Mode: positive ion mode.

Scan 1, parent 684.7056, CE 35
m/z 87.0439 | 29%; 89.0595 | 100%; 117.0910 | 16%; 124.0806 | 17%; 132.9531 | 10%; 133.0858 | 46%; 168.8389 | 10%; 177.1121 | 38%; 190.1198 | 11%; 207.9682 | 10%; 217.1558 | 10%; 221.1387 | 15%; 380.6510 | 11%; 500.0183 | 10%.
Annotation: Low-mass fragments fit 117.0910 C6H13O2+, 89.0595 C4H9O2+, 87.0439 C4H7O2+. Possible markers: 89.0595 (polyethylene glycol unit). Formula: undetermined. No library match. tR 75 s.

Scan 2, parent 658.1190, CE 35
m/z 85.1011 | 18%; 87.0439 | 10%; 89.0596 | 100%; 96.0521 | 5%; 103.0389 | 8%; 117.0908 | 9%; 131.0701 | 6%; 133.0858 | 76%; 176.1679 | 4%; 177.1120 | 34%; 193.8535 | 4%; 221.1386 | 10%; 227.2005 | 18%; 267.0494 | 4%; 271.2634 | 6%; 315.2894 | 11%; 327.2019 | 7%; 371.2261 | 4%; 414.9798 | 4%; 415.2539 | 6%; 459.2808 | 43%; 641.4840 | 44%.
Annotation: Low-mass fragments fit 131.0701 C6H11O3+, 117.0908 C6H13O2+, 103.0389 C4H7O3+, 89.0596 C4H9O2+, 87.0439 C4H7O2+, 85.1011 C6H13+. Possible markers: 89.0596 (polyethylene glycol unit). Formula: undetermined. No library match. tR 71 s.

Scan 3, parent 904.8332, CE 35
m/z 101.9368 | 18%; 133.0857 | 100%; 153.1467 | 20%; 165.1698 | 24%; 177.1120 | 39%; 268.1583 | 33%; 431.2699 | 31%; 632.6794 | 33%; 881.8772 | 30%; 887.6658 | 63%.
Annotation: Ion C57H110NO6+, likely [M+NH4]+ of C57H106O6; structure open. The spectrum may be mixed. tR 70 s.

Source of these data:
Organism or sample type: Homo sapiens
Instrument: Obitrap ID-X Tribrid
Study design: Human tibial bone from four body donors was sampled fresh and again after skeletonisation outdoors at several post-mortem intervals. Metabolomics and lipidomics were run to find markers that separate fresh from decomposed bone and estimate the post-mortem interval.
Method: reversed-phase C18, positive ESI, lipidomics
Decomposition stage: Skeletonised
Material: tibial bone
Clinical group: deceased body donor
Time: 834 days post-mortem
Project: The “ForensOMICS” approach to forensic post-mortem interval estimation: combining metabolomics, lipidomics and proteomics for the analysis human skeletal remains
